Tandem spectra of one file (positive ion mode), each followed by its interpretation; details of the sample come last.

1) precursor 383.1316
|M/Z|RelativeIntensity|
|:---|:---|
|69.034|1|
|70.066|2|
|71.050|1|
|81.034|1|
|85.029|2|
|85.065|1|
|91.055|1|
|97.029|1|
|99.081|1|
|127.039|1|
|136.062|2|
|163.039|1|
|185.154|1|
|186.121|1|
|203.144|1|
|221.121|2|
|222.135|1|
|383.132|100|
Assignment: Low-mass fragments fit 136.062 C5H6N5+, 127.039 C6H7O3+, 99.081 C6H11O+, 97.029 C5H5O2+, 91.055 C7H7+, 85.065 C5H9O+. Commonly read as 136.062 (protonated adenine), 91.055 (benzyl or tropylium), though other structures fit. Collision energy 27.5.

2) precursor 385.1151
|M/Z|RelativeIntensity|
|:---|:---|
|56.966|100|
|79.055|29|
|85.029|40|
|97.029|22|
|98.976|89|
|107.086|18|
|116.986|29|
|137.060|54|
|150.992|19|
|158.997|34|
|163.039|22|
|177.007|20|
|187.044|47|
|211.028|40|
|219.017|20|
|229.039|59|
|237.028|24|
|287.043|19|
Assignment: Low-mass fragments fit 107.086 C8H11+, 97.029 C5H5O2+, 85.029 C4H5O2+. Collision energy 27.5.

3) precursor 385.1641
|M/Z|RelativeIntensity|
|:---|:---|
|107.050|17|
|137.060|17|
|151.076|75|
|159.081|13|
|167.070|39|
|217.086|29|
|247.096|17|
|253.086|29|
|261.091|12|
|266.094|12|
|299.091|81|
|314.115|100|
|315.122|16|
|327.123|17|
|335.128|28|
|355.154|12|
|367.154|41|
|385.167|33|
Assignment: [M+H-H2O]+ of C22H26O7; a weak lead is COc1ccc(C2OCC3C(c4cc(OC)c(O)c(OC)c4)OCC23)cc1OC or something close to it. Confidence 0.52. Collision energy 27.5.
Structure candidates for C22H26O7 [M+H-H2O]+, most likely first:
0.13 COc1ccc(C2OCC3C(c4cc(OC)c(O)c(OC)c4)OCC23)cc1OC
0.87 none of these
Peaks:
107.050 = C7H7O+
137.060 = C8H9O2+
151.076 = C9H11O2+
159.081 = C11H11O+
167.070 = C9H11O3+
217.086 = C13H13O3+
253.086 = C16H13O3+
266.094 = C17H14O3+•
299.091 = C17H15O5+ loss of C5H10O
314.115 = C18H18O5+•
327.123 = C19H19O5+ loss of C3H6O
335.128 = C21H19O4+ loss of CH6O2
355.154 = C21H23O5+ loss of CH2O
367.154 = C22H23O5+ loss of H2O
385.167 = C22H25O6+ (precursor)

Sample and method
Species named by the depositors: Forsythia viridissima
Instrument: Q Exactive
Dataset: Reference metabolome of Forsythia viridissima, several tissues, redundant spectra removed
